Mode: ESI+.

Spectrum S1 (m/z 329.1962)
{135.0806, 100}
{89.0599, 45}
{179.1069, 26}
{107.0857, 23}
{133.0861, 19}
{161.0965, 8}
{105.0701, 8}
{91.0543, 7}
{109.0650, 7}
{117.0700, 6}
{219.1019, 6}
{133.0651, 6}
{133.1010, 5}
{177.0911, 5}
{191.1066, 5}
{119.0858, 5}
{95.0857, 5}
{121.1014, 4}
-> Tentatively Cc1ccc(OCCOCCOCCOCCOCCO)cc1 or a related isomer (C17H28O6, [M+H]+). RT 7.2 min.
Annotated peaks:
179.1069 C11H15O2+
177.0911 C11H13O2+
161.0965 C11H13O+
135.0806 C9H11O+
133.0651 C9H9O+
121.1014 C9H13+
119.0858 C9H11+
117.0700 C9H9+
109.0650 C7H9O+
107.0857 C8H11+
105.0701 C8H9+
95.0857 C7H11+
91.0543 C7H7+
89.0599 C4H9O2+

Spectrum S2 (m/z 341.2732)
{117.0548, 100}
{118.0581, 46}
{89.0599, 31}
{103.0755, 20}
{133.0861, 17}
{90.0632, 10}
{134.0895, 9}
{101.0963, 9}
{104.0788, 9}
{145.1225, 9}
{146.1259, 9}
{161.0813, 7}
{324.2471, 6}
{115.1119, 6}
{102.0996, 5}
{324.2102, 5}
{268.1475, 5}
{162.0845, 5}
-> Ion C16H38NO6+, likely [M+NH4]+ of C16H34O6; structure open. Likely class: Organooxygen compounds. The selected precursor is its M+1 isotope peak. RT 7.2 min.

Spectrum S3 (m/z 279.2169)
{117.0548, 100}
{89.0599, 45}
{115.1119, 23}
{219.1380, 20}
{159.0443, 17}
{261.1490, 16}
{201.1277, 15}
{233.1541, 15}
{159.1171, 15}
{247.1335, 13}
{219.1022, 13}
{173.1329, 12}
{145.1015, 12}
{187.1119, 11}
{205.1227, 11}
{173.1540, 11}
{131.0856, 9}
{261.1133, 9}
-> Ion C14H31O5+, likely [M+H]+ of C14H30O5; structure open. This scan alone may not settle the call. RT 7.3 min.
Structure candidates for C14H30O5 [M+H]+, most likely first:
1-[2-[2-[2-(2-methoxyethoxy)ethoxy]ethoxy]ethoxy]pentane, CCCCCOCCOCCOCCOCCOC, p=0.16
COCCOCCOCCOCCOCCC(C)C, p=0.09
other, p=0.75
Annotated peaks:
173.1540 C10H21O2+
145.1015 C11H13+
131.0856 C10H11+
117.0548 C5H9O3+
115.1119 C7H15O+
89.0599 C4H9O2+

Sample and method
Source given for the study: environmental samples
Mass spectrometer: Q Exactive
Preparation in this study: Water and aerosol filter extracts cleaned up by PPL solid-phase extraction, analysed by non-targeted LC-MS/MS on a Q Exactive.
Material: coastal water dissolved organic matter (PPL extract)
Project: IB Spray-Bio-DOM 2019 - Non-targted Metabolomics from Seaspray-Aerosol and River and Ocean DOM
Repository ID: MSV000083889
